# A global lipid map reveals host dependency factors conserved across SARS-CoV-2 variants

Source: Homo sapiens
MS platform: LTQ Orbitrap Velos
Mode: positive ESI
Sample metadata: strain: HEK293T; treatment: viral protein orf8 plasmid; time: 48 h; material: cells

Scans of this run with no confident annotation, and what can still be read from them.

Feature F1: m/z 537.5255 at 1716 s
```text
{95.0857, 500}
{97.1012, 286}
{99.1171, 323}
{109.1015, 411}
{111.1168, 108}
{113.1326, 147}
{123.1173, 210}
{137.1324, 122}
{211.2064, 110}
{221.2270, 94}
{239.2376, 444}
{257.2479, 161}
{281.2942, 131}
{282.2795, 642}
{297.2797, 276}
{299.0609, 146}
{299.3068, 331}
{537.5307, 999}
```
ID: Fragments with one fitting formula: 137.1324 C10H17+, 123.1173 C9H15+, 113.1326 C8H17+, 111.1168 C8H15+, 109.1015 C8H13+, 99.1171 C7H15+, 97.1012 C7H13+, 95.0857 C7H11+.

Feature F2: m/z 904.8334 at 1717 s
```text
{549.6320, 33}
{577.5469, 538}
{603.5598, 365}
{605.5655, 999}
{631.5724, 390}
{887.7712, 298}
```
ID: The ion is C57H110NO6+. A better scan would help confirm this.

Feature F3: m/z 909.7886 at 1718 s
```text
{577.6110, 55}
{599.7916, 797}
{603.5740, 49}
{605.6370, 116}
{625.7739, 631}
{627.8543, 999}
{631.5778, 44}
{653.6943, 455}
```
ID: The ion is C57H106NaO6+. A better scan would help confirm this.

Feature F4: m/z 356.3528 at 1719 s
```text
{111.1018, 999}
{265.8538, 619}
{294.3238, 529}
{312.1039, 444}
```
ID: The ion is C22H46NO2+.

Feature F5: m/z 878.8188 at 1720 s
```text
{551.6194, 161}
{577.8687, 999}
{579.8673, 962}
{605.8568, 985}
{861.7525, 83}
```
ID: Best ion formula, uncertain: C55H108NO6+. Some main peaks are unassigned, so the spectrum may be mixed.

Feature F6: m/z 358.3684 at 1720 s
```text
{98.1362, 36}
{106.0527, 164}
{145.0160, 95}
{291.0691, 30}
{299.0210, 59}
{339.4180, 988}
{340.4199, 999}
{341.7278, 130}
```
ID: Best ion formula, uncertain: C22H48NO2+.

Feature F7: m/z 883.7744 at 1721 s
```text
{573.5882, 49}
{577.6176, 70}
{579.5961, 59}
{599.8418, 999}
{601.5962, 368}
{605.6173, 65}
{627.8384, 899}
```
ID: The ion is C55H104NaO6+. A better scan would help confirm this. Some main peaks are unassigned, so the spectrum may be mixed.

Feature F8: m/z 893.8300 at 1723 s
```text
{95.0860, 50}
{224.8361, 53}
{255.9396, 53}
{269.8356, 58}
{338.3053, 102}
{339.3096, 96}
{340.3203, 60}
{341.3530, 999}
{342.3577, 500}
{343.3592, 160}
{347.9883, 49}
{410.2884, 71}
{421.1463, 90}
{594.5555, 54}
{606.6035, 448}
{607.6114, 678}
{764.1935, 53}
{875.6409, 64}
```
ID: Best ion formula, uncertain: C55H109N2O6+. This ion alone may not settle the call.

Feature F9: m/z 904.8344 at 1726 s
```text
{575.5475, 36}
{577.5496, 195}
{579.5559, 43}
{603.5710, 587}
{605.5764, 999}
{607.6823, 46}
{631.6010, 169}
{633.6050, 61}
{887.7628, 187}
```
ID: The ion is C57H110NO6+. A better scan would help confirm this.
Peak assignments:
  m/z 603.5710 C40H75O3+

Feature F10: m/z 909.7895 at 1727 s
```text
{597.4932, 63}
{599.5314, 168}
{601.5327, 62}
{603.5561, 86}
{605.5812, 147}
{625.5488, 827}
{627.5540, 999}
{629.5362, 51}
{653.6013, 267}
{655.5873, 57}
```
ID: The ion is C57H106NaO6+. A better scan would help confirm this.

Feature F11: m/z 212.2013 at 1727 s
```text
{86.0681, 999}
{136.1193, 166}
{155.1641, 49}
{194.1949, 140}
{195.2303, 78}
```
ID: Best ion formula, uncertain: C13H26NO+. Some main peaks are unassigned, so the spectrum may be mixed.

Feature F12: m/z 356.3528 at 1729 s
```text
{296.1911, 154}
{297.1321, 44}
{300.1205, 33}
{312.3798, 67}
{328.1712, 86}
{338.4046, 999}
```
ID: Best ion formula, uncertain: C22H46NO2+. Some main peaks are unassigned, so the spectrum may be mixed.

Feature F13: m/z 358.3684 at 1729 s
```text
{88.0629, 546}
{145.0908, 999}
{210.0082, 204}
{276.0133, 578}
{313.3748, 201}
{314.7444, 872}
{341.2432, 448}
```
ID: Best ion formula, uncertain: C22H48NO2+.

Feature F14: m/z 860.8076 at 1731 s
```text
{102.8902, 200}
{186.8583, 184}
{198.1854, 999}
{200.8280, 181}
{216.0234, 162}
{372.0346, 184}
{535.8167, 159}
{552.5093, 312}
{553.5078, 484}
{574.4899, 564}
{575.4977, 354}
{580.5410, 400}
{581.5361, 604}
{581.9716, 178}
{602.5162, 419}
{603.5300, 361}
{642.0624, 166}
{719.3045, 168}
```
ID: Best ion formula, uncertain: C55H106NO5+.

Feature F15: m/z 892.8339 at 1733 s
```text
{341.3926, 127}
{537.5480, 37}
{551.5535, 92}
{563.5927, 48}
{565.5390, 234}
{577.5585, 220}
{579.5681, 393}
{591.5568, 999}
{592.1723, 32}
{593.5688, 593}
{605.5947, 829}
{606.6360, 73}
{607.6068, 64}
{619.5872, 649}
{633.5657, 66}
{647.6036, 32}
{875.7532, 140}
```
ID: The ion is C56H110NO6+.

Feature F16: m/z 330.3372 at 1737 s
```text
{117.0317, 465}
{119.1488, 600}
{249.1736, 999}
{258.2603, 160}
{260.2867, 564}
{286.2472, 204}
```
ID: Best ion formula, uncertain: C20H44NO2+. Some main peaks are unassigned, so the spectrum may be mixed.

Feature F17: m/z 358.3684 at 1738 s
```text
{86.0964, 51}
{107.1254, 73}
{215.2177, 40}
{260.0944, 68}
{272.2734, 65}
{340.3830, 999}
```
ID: Best ion formula, uncertain: C22H48NO2+.

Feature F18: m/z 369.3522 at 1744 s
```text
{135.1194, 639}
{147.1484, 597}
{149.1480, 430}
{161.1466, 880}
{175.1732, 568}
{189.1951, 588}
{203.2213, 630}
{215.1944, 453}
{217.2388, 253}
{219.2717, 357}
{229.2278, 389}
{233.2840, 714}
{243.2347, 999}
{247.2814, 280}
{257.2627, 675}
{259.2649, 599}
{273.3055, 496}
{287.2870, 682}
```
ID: The ion is C27H45+. A better scan would help confirm this. Some main peaks are unassigned, so the spectrum may be mixed.

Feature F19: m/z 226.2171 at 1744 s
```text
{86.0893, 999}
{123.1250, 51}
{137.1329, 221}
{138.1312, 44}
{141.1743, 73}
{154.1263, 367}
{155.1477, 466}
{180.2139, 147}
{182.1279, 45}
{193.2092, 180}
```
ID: Best ion formula, uncertain: C14H28NO+. A better scan would help confirm this. Some main peaks are unassigned, so the spectrum may be mixed.

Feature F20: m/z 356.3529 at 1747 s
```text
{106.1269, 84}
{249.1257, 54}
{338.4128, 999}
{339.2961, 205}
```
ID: The ion is C22H46NO2+. Some main peaks are unassigned, so the spectrum may be mixed.

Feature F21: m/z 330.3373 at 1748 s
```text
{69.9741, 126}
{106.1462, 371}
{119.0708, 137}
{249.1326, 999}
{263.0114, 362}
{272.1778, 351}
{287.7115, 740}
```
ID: Best ion formula, uncertain: C20H44NO2+. Some main peaks are unassigned, so the spectrum may be mixed.

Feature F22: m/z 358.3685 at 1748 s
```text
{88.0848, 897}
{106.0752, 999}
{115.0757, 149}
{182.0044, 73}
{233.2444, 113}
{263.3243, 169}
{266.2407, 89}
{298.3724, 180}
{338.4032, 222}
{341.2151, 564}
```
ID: Best ion formula, uncertain: C22H48NO2+.

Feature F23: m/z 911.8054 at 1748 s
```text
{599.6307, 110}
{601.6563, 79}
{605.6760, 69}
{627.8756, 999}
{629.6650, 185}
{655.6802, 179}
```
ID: The ion is C57H108NaO6+. A better scan would help confirm this. Some main peaks are unassigned, so the spectrum may be mixed.

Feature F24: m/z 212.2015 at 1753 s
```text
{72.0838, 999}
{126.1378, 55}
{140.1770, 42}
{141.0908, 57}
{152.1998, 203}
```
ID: Best ion formula, uncertain: C13H26NO+. Some main peaks are unassigned, so the spectrum may be mixed.

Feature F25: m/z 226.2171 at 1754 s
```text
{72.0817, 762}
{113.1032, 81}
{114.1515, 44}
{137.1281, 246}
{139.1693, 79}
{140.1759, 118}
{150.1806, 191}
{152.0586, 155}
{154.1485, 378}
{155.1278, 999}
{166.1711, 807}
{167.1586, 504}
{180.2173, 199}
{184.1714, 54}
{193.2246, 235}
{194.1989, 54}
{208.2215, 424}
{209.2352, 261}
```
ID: Best ion formula, uncertain: C14H28NO+. A better scan would help confirm this. Some main peaks are unassigned, so the spectrum may be mixed.
